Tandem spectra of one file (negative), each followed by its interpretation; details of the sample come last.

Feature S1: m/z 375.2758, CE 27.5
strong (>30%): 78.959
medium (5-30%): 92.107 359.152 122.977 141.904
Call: Tentative composition C20H39O6-. Much of the strong signal is not assigned to this ion.

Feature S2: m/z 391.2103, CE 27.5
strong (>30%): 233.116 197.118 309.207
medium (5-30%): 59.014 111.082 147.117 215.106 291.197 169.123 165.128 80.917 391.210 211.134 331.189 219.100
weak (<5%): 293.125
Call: Small ions: 169.123 C10H17O2-, 165.128 C11H17O-, 147.117 C11H15-, 111.082 C7H11O-, 59.014 C2H3O2-.

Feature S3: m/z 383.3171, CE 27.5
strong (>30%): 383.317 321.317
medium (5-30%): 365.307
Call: Likely formula C23H44O4 ([M-H]-, ion C23H43O4-). Class: Fatty Acyls. Confidence 0.91.
Fragment ions: 321.317 C22H41O- (CH2O3 lost) | 365.307 C23H41O3- (H2O lost) | 383.317 C23H43O4- precursor

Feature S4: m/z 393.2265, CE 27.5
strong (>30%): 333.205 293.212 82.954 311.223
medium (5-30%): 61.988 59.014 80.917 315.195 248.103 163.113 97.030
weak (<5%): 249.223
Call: Precursor loses C2H4O2 to 333.205. Small ions: 163.113 C11H15O-, 97.030 C5H5O2-, 59.014 C2H3O2-.

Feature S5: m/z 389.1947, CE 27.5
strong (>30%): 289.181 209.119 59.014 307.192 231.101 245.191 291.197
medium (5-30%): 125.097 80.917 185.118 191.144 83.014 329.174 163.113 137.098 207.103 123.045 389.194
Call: Precursor loses C2H4O2 to 329.174. Small ions: 163.113 C11H15O-, 137.098 C9H13O-, 123.045 C7H7O2-, 83.014 C4H3O2-, 59.014 C2H3O2-.

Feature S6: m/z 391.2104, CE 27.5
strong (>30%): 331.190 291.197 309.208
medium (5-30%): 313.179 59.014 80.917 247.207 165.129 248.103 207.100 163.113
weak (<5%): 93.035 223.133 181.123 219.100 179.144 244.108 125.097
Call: Precursor loses C2H4O2 to 331.190. Small ions: 165.129 C11H17O-, 163.113 C11H15O-, 59.014 C2H3O2-.

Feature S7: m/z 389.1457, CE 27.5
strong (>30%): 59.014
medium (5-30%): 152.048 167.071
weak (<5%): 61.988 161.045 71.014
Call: [M+CH3COO]- of C15H22O8; a weak lead is COc1cc(CCO)ccc1OC1OC(CO)C(O)C(O)C1O or something close to it. Class: Organooxygen compounds. Confidence 0.61.
Possible structures for C15H22O8 [M+CH3COO]- (probability): COc1cc(CCO)ccc1OC1OC(CO)C(O)C(O)C1O: 61% | none of these: 39%
Fragment ions: 59.014 C2H3O2- | 152.048 C8H8O3-• | 161.045 C6H9O5- | 167.071 C9H11O3-

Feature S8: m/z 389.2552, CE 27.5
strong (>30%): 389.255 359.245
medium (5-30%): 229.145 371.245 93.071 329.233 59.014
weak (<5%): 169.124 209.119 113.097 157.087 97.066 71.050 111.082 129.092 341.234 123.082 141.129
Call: Tentative composition C20H37O7-. Confidence 0.87.
Fragment ions: 59.014 C2H3O2- | 71.050 C4H7O- | 93.071 C7H9- | 97.066 C6H9O- | 111.082 C7H11O- | 113.097 C7H13O- | 123.082 C8H11O- | 129.092 C7H13O2- | 141.129 C9H17O- | 157.087 C8H13O3- | 169.124 C10H17O2- | 209.119 C12H17O3- (C8H20O4 lost) | 229.145 C12H21O4- (C8H16O3 lost) | 329.233 C18H33O5- (C2H4O2 lost) | 341.234 C19H33O5- (CH4O2 lost) | 359.245 C19H35O6- (CH2O lost) | 371.245 C20H35O6- (H2O lost) | 389.255 C20H37O7- precursor

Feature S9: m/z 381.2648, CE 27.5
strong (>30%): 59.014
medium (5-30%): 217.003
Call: Likely formula C22H38O5 ([M-H]-, ion C22H37O5-). Confidence 0.82.
Fragment ions: 59.014 C2H3O2-

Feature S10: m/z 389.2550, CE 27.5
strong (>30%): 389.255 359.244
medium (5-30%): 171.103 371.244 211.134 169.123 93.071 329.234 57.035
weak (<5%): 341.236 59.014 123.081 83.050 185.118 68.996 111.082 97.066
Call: Tentative composition C20H37O7-. Confidence 0.87.
Fragment ions: 57.035 C3H5O- | 59.014 C2H3O2- | 83.050 C5H7O- | 93.071 C7H9- | 123.081 C8H11O- | 169.123 C10H17O2- | 171.103 C9H15O3- | 185.118 C10H17O3- | 211.134 C12H19O3- (C8H18O4 lost) | 329.234 C18H33O5- (C2H4O2 lost) | 359.244 C19H35O6- (CH2O lost) | 371.244 C20H35O6- (H2O lost) | 389.255 C20H37O7- precursor

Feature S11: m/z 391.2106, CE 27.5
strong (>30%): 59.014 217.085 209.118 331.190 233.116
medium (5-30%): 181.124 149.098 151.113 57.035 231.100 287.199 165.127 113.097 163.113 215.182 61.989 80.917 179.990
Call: Precursor loses C2H4O2 to 331.190. Small ions: 163.113 C11H15O-, 151.113 C10H15O-, 149.098 C10H13O-, 113.097 C7H13O-, 59.014 C2H3O2-, 57.035 C3H5O-.

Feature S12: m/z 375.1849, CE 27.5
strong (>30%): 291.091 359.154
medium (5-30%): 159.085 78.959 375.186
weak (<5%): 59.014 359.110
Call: Ranked ion formulas (unconfirmed): C18H31O6S- (72% of fragment height).

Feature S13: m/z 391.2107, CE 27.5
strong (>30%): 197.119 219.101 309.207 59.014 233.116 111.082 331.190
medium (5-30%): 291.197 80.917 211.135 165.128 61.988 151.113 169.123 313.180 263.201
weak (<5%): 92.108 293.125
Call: Precursor loses C2H4O2 to 331.190. Small ions: 151.113 C10H15O-, 111.082 C7H11O-, 59.014 C2H3O2-.

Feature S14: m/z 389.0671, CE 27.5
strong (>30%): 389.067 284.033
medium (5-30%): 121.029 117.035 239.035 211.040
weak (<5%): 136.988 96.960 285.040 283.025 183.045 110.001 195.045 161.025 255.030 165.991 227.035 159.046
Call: Likely formula C22H14O7 ([M-H]-, ion C22H13O7-). Confidence 0.83.
Possible structures for C22H14O7 [M-H]- (probability): O=C(Oc1cc(O)cc2oc(-c3ccc(O)c(O)c3)cc(=O)c12)c1ccccc1: 19% | O=C(Oc1cc(-c2coc3cc(O)ccc3c2=O)c(O)cc1O)c1ccccc1: 6% | Cc1cc(O)c2c(c1OC(=O)c1ccccc1)C(=O)c1cc(O)cc(O)c1C2=O: 4% | none of these: 71%
Fragment ions: 117.035 C8H5O- | 121.029 C7H5O2- | 159.046 C10H7O2- | 161.025 C9H5O3- | 183.045 C12H7O2- | 195.045 C13H7O2- (C9H6O5 lost) | 211.040 C13H7O3- (C9H6O4 lost) | 227.035 C13H7O4- (C9H6O3 lost) | 284.033 C15H8O6-• | 285.040 C15H9O6- (C7H4O lost) | 389.067 C22H13O7- precursor

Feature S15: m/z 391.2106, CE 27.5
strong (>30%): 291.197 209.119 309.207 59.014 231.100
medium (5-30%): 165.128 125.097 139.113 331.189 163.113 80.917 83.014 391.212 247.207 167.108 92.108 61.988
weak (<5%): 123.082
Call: Precursor loses C2H4O2 to 331.189. Small ions: 165.128 C11H17O-, 163.113 C11H15O-, 139.113 C9H15O-, 125.097 C8H13O-, 83.014 C4H3O2-, 59.014 C2H3O2-.

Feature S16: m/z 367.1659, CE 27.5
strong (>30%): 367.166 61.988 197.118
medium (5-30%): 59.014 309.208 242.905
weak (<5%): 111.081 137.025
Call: Tentative composition C21H23N2O4-. Confidence 0.53.
Fragment ions: 59.014 C2H3O2- | 111.081 C7H11O- | 137.025 C7H5O3- | 197.118 C11H17O3- (C10H6N2O lost) | 367.166 C21H23N2O4- precursor

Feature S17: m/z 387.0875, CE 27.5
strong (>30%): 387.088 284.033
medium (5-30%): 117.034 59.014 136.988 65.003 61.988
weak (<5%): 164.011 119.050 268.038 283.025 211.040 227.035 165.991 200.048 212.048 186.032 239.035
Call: Tentative composition C23H15O6-. Confidence 0.81.
Fragment ions: 59.014 C2H3O2- | 65.003 C4HO- | 117.034 C8H5O- | 119.050 C8H7O- | 211.040 C13H7O3- (C10H8O3 lost) | 227.035 C13H7O4- (C10H8O2 lost) | 284.033 C15H8O6-• | 387.088 C23H15O6- precursor

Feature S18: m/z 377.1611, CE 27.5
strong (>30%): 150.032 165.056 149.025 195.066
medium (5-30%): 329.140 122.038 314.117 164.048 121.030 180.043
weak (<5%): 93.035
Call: Tentatively 4,7,9,9'-Tetrahydroxy-3,3'-dimethoxy-8-O-4'-neolignan, COc1cc(C(O)C(CO)Oc2ccc(CCCO)cc2OC)ccc1O (C20H26O7, [M-H]-). Confidence 0.62.
Possible structures for C20H26O7 [M-H]- (probability): 4,7,9,9'-Tetrahydroxy-3,3'-dimethoxy-8-O-4'-neolignan, COc1cc(C(O)C(CO)Oc2ccc(CCCO)cc2OC)ccc1O: 62% | COc1cc(CCCO)ccc1Oc1cc(C(O)CCO)cc(OC)c1O: 3% | none of these: 35%
Fragment ions: 93.035 C6H5O- | 121.030 C7H5O2- | 122.038 C7H6O2-• | 149.025 C8H5O3- | 150.032 C8H6O3-• | 165.056 C9H9O3- | 195.066 C10H11O4- (C10H14O3 lost) | 329.140 C19H21O5- (CH4O2 lost)

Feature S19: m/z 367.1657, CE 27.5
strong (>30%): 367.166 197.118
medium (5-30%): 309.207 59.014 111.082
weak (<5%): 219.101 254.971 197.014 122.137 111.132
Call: Small ions: 111.082 C7H11O-, 59.014 C2H3O2-.

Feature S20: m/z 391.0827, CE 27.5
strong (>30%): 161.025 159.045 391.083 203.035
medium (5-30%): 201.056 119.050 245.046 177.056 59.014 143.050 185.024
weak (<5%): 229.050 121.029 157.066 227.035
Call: Likely formula C22H16O7 ([M-H]-, ion C22H15O7-). Confidence 0.84.
Possible structures for C22H16O7 [M-H]- (probability): Phelliribsin A, CC(=O)C1=Cc2cc(O)c(O)cc2C12OC(C=Cc1ccc(O)c(O)c1)=CC2=O: 30% | Cc1ccc2oc(=O)cc(C(CC(=O)O)c3c(O)c4ccccc4oc3=O)c2c1: 10% | Cc1ccc2c(C(CC(=O)O)c3c(O)c4ccccc4oc3=O)cc(=O)oc2c1: 8% | none of these: 52%
Fragment ions: 59.014 C2H3O2- | 119.050 C8H7O- | 143.050 C10H7O- | 159.045 C10H7O2- | 161.025 C9H5O3- | 177.056 C10H9O3- | 201.056 C12H9O3- (C10H6O4 lost) | 203.035 C11H7O4- (C11H8O3 lost) | 229.050 C13H9O4- (C9H6O3 lost) | 245.046 C13H9O5- (C9H6O2 lost) | 391.083 C22H15O7- precursor

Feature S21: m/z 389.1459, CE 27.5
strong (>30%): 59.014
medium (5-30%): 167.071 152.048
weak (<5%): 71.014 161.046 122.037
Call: [M+CH3COO]- of C15H22O8; a weak lead is COc1cc(CCO)ccc1OC1OC(CO)C(O)C(O)C1O or something close to it. Class: Organooxygen compounds. Confidence 0.61.
Possible structures for C15H22O8 [M+CH3COO]- (probability): COc1cc(CCO)ccc1OC1OC(CO)C(O)C(O)C1O: 61% | none of these: 39%
Fragment ions: 59.014 C2H3O2- | 71.014 C3H3O2- | 152.048 C8H8O3-• | 161.046 C6H9O5- | 167.071 C9H11O3-

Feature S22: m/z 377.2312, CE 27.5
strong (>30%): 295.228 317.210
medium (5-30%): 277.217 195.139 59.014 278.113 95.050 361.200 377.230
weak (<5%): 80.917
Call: Precursor loses C2H4O2 to 317.210. Small ions: 95.050 C6H7O-, 59.014 C2H3O2-.

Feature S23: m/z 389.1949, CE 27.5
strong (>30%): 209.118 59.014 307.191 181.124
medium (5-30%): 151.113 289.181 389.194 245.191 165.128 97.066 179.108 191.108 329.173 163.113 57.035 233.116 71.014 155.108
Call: Small ions: 165.128 C11H17O-, 163.113 C11H15O-, 155.108 C9H15O2-, 151.113 C10H15O-, 97.066 C6H9O-, 71.014 C3H3O2-, 59.014 C2H3O2-, 57.035 C3H5O-.

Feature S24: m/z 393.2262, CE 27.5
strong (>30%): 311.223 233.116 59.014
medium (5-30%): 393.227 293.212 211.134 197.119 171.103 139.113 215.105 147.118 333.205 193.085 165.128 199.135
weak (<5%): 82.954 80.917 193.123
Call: Small ions: 171.103 C9H15O3-, 147.118 C11H15-, 139.113 C9H15O-, 59.014 C2H3O2-.

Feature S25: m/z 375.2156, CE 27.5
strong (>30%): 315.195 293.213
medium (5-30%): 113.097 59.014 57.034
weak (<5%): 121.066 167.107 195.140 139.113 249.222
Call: Precursor loses C2H4O2 to 315.195. Small ions: 113.097 C7H13O-, 59.014 C2H3O2-, 57.034 C3H5O-.

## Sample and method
Study organism: Cycas revoluta
Acquired on: Q Exactive
Project: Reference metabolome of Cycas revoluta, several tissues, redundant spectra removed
